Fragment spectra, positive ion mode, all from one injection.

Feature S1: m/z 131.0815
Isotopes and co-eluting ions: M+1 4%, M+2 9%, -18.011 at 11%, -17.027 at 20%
131.082 100 precursor
70.066 42 C4H8N+ (CH3NO2 lost)
60.045 31 C2H6NO+ (C3H5NO lost)
88.113 29
101.071 11 C4H9N2O+ (CH2O lost)
57.954 9
83.061 9 C4H7N2+ (CH4O2 lost)
64.994 8
64.970 8
64.976 8
57.964 8
91.044 7
55.894 7
54.938 7
Annotation: Best ion formula, uncertain: C5H11N2O2+. RT = 20.9 min CE 35.
Ranked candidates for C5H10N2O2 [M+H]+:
  0.36 3-hydroxy-2,5-dimethylimidazolidin-4-one, CC1NC(C)N(O)C1=O
  0.04 CC1=CN(C)OCN1O
  0.60 not listed

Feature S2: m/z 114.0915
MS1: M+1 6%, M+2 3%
114.092 100 precursor
96.081 15 C6H10N+ (H2O lost)
70.066 10 C4H8N+ (C2H4O lost)
79.055 9 C6H7+ (H2O + NH3 lost)
72.082 4 C4H10N+ (C2H2O lost)
69.071 4 C5H9+ (CH3NO lost)
55.982 3
101.981 2
Annotation: Likely formula C6H11NO ([M+H]+, ion C6H12NO+). RT = 20.9 min CE 35.
Ranked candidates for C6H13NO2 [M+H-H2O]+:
  0.08 Aminocaproic acid, NCCCCCC(=O)O
  0.03 Leucine, CC(C)CC(N)C(=O)O
  0.89 not listed

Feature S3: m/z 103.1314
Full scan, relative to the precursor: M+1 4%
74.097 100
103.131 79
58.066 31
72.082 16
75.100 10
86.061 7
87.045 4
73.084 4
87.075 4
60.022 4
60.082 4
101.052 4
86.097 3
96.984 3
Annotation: [M+H]+ of C6H15N; best candidate, uncertain: Triethylamine, CCN(CC)CC. Class: Organonitrogen compounds. The selected precursor is its M+1 isotope peak. RT = 20.9 min CE 35.

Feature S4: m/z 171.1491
125.108 100 C7H13N2+ (C2H6O lost)
171.149 53 precursor
89.072 31 C3H9N2O+ (C6H10 lost)
72.045 19 C3H6NO+ (C6H13N lost)
154.086 5
126.111 4
130.958 4
126.092 3
83.086 3
64.997 2
95.978 2
164.184 2
114.092 2
53.995 2
89.109 2
55.974 2
Annotation: Likely formula C9H18N2O ([M+H]+, ion C9H19N2O+). The spectrum may be mixed. RT = 21.0 min CE 35.

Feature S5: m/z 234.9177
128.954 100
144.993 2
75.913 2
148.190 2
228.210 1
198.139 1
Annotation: Likely inorganic or metal-containing ion. RT = 21.0 min CE 35.

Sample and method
Organism: Bacteroides thetaiotaomicron
Instrument: Thermo Q-Exactive HF
Strain: ATCC 29148
Material: microbial cells
Time: 24 h
Treatment: 13C-labelled inulin tracer
Method: HILIC-HRMS
Data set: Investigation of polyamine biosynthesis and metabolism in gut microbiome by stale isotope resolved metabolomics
